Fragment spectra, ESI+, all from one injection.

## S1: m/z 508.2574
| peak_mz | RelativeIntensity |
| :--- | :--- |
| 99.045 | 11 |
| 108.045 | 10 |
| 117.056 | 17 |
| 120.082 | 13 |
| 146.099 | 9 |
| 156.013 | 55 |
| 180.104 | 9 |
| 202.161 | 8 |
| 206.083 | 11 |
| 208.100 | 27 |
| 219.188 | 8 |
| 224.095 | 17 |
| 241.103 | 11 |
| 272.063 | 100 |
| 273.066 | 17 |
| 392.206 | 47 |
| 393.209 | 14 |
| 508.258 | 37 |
Formula candidates: C23H42NO9S+ 0.24. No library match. tR 3.7 min.

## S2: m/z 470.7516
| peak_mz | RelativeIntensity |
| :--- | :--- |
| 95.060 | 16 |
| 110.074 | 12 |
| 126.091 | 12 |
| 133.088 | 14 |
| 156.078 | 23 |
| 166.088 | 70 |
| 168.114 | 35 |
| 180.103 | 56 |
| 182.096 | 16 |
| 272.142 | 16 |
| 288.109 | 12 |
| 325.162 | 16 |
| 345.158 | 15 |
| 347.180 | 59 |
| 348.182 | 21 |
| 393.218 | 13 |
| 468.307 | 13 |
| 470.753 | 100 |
Low-mass fragments fit 95.060 C5H7N2+. No formula scored well. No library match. tR 3.8 min.

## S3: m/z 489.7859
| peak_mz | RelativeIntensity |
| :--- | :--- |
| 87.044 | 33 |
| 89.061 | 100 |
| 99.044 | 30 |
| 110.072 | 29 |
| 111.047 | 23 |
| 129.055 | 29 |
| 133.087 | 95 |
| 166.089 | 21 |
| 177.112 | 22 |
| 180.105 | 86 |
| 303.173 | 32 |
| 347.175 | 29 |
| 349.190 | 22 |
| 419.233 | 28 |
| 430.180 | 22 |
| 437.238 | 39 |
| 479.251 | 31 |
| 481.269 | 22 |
Low-mass fragments fit 87.044 C4H7O2+. No formula scored well. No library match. tR 3.8 min.

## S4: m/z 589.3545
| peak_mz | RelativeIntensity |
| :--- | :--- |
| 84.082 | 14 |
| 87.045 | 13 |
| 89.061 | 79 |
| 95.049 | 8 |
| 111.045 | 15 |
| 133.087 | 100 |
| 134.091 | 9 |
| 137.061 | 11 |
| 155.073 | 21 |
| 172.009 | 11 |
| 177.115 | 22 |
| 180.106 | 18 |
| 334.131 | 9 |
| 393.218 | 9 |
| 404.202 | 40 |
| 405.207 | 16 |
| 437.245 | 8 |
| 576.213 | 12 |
Low-mass fragments fit 111.045 C6H7O2+, 87.045 C4H7O2+, 84.082 C5H10N+. No formula scored well. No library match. tR 3.8 min.

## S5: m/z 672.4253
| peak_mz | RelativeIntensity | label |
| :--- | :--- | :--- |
| 87.045 | 13 | C4H7O2+ |
| 89.061 | 58 |  |
| 111.046 | 10 |  |
| 133.088 | 100 |  |
| 155.073 | 16 |  |
| 175.099 | 11 |  |
| 177.116 | 43 |  |
| 217.108 | 11 |  |
| 261.135 | 19 |  |
| 287.153 | 11 |  |
| 305.164 | 25 |  |
| 331.182 | 11 |  |
| 349.191 | 27 | C27H25+ |
| 393.218 | 29 |  |
| 437.247 | 38 | C24H37O7+ |
| 481.274 | 42 | C26H41O8+ |
| 525.300 | 30 | C28H45O9+ |
| 569.330 | 16 | C30H49O10+ |
Best ion formula, uncertain: C35H62NO11+. The call may need more than this one scan. tR 3.9 min.

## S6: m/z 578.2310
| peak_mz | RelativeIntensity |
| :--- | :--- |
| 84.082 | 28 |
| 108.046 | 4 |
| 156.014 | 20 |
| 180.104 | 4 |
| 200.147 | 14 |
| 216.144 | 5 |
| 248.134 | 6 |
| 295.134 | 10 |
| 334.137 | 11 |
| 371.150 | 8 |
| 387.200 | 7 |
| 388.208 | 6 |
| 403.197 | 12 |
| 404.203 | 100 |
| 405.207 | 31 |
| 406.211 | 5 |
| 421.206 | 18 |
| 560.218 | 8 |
Formula candidates: C31H36N3O6S+ 0.10. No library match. tR 4.0 min.

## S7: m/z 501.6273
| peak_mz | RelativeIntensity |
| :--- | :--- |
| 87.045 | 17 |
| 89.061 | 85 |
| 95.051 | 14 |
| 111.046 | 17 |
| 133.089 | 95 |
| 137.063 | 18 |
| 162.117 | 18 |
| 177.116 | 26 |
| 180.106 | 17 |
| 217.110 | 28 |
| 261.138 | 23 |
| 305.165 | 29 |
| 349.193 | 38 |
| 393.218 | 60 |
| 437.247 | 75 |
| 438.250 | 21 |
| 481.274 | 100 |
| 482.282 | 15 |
Low-mass fragments fit 87.045 C4H7O2+. No formula scored well. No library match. tR 4.1 min.

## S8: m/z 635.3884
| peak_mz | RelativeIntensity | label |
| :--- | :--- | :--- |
| 100.077 | 5 |  |
| 127.052 | 6 | C10H7+ |
| 171.099 | 3 |  |
| 197.095 | 8 | C14H13O+ |
| 214.123 | 15 | C14H16NO+ |
| 252.181 | 3 |  |
| 361.199 | 18 | C21H29O5+ |
| 362.203 | 5 |  |
| 447.285 | 6 | C25H39N2O5+ |
| 448.270 | 100 | C25H38NO6+ |
| 449.272 | 29 |  |
| 450.275 | 4 |  |
| 465.296 | 88 | C25H41N2O6+ |
| 466.300 | 26 |  |
| 467.302 | 5 |  |
| 635.388 | 6 | C34H55N2O9+ (precursor) |
Best ion formula, uncertain: C34H55N2O9+. This ion alone may not settle the call. tR 4.2 min.

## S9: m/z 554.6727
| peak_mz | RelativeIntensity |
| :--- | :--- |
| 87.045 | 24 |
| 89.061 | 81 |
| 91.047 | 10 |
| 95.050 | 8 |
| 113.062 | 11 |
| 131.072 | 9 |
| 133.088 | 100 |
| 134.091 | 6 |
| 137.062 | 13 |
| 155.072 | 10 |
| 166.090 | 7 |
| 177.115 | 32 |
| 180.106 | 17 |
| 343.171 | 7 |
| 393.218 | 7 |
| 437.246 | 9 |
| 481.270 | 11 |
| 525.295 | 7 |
Low-mass fragments fit 95.050 C6H7O+, 87.045 C4H7O2+. No formula scored well. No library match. tR 4.2 min.

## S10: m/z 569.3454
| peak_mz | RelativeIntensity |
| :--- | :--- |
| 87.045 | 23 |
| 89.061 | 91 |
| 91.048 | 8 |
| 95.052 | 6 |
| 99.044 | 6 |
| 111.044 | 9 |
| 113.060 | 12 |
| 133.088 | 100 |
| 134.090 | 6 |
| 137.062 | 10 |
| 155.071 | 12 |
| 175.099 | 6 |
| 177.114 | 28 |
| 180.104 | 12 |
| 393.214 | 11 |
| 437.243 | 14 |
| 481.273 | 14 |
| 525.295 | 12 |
Low-mass fragments fit 113.060 C6H9O2+, 87.045 C4H7O2+. No formula scored well. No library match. tR 4.2 min.

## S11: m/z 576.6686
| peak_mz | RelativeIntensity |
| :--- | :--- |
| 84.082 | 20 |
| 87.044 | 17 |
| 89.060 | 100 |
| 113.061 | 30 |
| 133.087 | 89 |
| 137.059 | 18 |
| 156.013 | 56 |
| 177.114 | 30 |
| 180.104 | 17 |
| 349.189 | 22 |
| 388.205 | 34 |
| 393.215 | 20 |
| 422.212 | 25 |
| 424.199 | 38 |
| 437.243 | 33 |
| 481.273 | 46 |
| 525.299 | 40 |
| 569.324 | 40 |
Low-mass fragments fit 89.060 C4H9O2+, 87.044 C4H7O2+, 84.082 C5H10N+. Possible markers: 89.060 (polyethylene glycol unit), 84.082 (lysine or pipecolate immonium). No formula scored well. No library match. tR 4.2 min.

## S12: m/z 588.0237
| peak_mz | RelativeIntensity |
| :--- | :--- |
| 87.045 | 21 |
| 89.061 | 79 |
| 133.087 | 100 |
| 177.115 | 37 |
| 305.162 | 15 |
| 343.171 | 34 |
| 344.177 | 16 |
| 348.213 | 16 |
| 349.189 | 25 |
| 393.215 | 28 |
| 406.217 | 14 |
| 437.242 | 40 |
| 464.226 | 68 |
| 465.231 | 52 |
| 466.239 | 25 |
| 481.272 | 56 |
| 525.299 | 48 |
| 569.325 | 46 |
Low-mass fragments fit 89.061 C4H9O2+, 87.045 C4H7O2+. Possible markers: 89.061 (polyethylene glycol unit). No formula scored well. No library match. tR 4.2 min.

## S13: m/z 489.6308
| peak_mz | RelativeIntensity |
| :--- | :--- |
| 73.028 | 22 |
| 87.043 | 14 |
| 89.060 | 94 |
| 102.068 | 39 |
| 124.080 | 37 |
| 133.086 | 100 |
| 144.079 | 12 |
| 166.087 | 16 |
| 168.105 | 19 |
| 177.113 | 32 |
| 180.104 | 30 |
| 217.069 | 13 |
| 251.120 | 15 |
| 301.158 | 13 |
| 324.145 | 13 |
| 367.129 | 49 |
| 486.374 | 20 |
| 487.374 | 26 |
Low-mass fragments fit 89.060 C4H9O2+, 87.043 C4H7O2+, 73.028 C3H5O2+. Possible markers: 89.060 (polyethylene glycol unit). No formula scored well. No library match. tR 4.3 min.

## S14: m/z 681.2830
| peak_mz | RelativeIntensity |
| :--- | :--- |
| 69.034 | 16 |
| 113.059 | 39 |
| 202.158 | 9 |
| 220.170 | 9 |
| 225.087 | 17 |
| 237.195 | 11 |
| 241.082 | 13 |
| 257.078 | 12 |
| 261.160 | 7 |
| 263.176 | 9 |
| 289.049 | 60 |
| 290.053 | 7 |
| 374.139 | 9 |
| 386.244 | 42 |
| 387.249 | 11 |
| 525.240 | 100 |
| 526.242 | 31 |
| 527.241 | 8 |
No formula scored well. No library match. tR 4.4 min.

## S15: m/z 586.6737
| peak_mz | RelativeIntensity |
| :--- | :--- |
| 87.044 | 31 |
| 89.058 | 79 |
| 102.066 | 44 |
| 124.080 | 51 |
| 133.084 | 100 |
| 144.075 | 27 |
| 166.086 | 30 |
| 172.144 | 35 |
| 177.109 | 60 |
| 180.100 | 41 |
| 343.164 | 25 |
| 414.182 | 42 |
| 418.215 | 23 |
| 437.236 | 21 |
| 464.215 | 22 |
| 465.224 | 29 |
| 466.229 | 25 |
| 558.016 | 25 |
Low-mass fragments fit 89.058 C4H9O2+, 87.044 C4H7O2+. Possible markers: 89.058 (polyethylene glycol unit). No formula scored well. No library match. tR 4.4 min.

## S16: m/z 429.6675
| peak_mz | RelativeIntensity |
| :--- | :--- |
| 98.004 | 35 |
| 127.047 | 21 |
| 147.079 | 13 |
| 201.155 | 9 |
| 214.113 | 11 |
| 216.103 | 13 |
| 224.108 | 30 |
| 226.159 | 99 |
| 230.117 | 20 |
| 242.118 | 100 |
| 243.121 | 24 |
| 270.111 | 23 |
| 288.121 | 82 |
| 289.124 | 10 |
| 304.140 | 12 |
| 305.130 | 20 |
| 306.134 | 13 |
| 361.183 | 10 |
No formula scored well. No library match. tR 5.0 min.

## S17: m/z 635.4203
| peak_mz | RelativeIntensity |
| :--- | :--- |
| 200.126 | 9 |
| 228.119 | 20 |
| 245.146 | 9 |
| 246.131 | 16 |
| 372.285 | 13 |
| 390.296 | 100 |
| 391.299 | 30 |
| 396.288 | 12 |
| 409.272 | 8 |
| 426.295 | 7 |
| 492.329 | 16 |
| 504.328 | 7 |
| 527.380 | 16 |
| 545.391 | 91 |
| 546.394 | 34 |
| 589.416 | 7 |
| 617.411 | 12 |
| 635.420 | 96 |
Neutral losses: H2O to 617.411. Formula candidates: C35H59N2O8+ 0.27. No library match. tR 5.1 min.

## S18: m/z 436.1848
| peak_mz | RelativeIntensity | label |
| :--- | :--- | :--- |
| 92.048 | 5 | C6H6N+ |
| 108.042 | 15 | C6H6NO+ |
| 120.079 | 8 | C8H10N+ |
| 129.067 | 4 |  |
| 146.094 | 4 | C10H12N+ |
| 156.009 | 100 |  |
| 157.011 | 8 |  |
| 158.005 | 4 |  |
| 202.156 | 8 |  |
| 237.192 | 4 | C14H25N2O+ |
| 241.097 | 11 |  |
| 392.195 | 6 | C20H30N3O3S+ loss of CO2 |
Tentatively CC(C)CN(CC(O)C(Cc1ccccc1)NC(=O)O)S(=O)(=O)c1ccc(N)cc1 (C21H29N3O5S, [M+H]+). Likely class: Benzene and substituted derivatives. A better scan would help confirm this. tR 5.1 min.
Candidates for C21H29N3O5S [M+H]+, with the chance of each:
66% CC(C)CN(CC(O)C(Cc1ccccc1)NC(=O)O)S(=O)(=O)c1ccc(N)cc1
34% something else

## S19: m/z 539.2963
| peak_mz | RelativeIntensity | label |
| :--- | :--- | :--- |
| 423.318 | 5 |  |
| 441.330 | 25 | C27H46NaO3+ loss of H2O4S |
| 442.334 | 6 |  |
| 459.341 | 100 | C27H48NaO4+ loss of SO3 |
| 460.345 | 31 |  |
| 461.350 | 6 |  |
Ion C27H48NaO7S+, likely [M+Na]+ of C27H48O7S; structure open. Likely class: Steroids and steroid derivatives. tR 5.4 min.

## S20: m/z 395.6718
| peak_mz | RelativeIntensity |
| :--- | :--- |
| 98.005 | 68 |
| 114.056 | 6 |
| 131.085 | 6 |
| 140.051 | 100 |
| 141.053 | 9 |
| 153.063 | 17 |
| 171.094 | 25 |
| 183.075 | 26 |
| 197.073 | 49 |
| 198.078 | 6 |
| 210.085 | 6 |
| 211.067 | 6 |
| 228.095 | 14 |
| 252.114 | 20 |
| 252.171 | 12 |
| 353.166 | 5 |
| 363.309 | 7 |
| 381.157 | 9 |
Low-mass fragments fit 131.085 C10H11+. No formula scored well. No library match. tR 5.8 min.

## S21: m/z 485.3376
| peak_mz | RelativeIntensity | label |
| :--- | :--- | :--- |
| 119.085 | 2 | C9H11+ |
| 145.099 | 3 | C11H13+ |
| 151.087 | 3 | C8H11N2O+ |
| 205.082 | 2 | C12H13O3+ |
| 209.128 | 3 | C11H17N2O2+ |
| 211.148 | 3 | C16H19+ |
| 355.266 | 3 |  |
| 425.317 | 20 | C27H41N2O2+ loss of C2H4O2 |
| 426.320 | 6 |  |
| 449.315 | 8 | C29H41N2O2+ loss of 2 H2O |
| 450.322 | 4 |  |
| 451.282 | 6 |  |
| 467.236 | 3 |  |
| 467.327 | 38 | C29H43N2O3+ loss of H2O |
| 468.329 | 17 |  |
| 469.296 | 5 |  |
| 469.330 | 4 |  |
| 485.337 | 100 | C29H45N2O4+ (precursor) |
Ion C29H45N2O4+, likely [M+H]+ of C29H44N2O4; structure open. Likely class: Steroids and steroid derivatives. tR 6.3 min.
Candidates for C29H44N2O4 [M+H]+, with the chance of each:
7% CC(CCC(=O)Nc1ncccc1O)C1CCC2C3CCC4CC(O)CCC4(C)C3CC(O)C12C (in silico)
5% CC(CCC(=O)Nc1ncccc1O)C1CCC2C3C(O)CC4CC(O)CCC4(C)C3CCC12C (in silico)
3% CC(CCC(=O)Nc1ncccc1O)C1CCC2C3CC(O)C4CC(O)CCC4(C)C3CCC12C (in silico)
85% something else

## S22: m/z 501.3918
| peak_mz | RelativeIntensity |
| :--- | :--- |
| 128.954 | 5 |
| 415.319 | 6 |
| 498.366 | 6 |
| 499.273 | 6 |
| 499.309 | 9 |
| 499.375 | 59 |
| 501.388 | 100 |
Formula candidates: C32H53O4+ 0.12. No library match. tR 6.5 min.

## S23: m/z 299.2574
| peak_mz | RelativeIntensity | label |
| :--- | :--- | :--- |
| 69.069 | 39 | C5H9+ |
| 81.069 | 38 | C6H9+ |
| 91.052 | 32 |  |
| 93.068 | 62 | C7H9+ |
| 95.085 | 79 | C7H11+ |
| 105.070 | 40 | C8H9+ |
| 107.083 | 65 | C8H11+ |
| 109.101 | 100 | C8H13+ |
| 119.084 | 73 | C9H11+ |
| 121.101 | 56 | C9H13+ |
| 135.117 | 70 | C10H15+ |
| 147.117 | 33 | C11H15+ |
| 149.132 | 53 | C11H17+ |
| 158.190 | 52 |  |
| 161.133 | 61 |  |
| 186.220 | 62 |  |
| 189.164 | 31 |  |
| 241.130 | 39 |  |
Best ion formula, uncertain: C18H35O3+. tR 6.6 min.

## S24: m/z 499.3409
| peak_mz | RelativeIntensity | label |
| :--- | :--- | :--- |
| 397.272 | 68 | C26H37O3+ |
| 398.272 | 13 |  |
| 415.283 | 4 | C26H39O4+ loss of C5H8O |
| 497.485 | 10 |  |
| 499.338 | 100 | C31H47O5+ (precursor) |
Best ion formula, uncertain: C31H47O5+. tR 7.6 min.

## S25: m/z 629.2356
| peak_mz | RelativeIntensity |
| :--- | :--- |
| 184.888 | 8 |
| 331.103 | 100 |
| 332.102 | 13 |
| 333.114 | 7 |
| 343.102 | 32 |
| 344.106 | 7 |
Formula candidates: C36H37O10+ 0.31. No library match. tR 8.7 min.

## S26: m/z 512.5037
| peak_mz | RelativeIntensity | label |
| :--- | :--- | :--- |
| 97.100 | 7 | C7H13+ |
| 184.885 | 14 |  |
| 228.229 | 22 | C14H30NO+ |
| 229.230 | 7 |  |
| 238.254 | 27 |  |
| 239.255 | 7 |  |
| 242.249 | 19 | C15H32NO+ |
| 252.265 | 13 | C17H34N+ |
| 256.263 | 58 | C16H34NO+ |
| 257.265 | 9 |  |
| 266.284 | 29 | C18H36N+ |
| 270.281 | 24 |  |
| 284.297 | 33 |  |
| 285.301 | 8 |  |
| 302.304 | 9 | C18H40NO2+ |
| 476.487 | 13 |  |
| 494.491 | 100 | C32H64NO2+ loss of H2O |
| 495.498 | 29 |  |
Tentatively the lipid Cer 32:0;O2 (C32H65NO3, [M+H]+). tR 10.2 min.

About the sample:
Organism or sample type: Homo sapiens
Acquired on: maXis
Preparation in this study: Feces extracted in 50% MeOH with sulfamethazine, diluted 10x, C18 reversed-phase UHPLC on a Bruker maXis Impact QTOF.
This injection: clinical group: HIV infection with opioid and methamphetamine addiction; material: feces; method: C18 RP-UHPLC, Bruker maXis Impact; treatment: no buffer; extract: 50% methanol
Study: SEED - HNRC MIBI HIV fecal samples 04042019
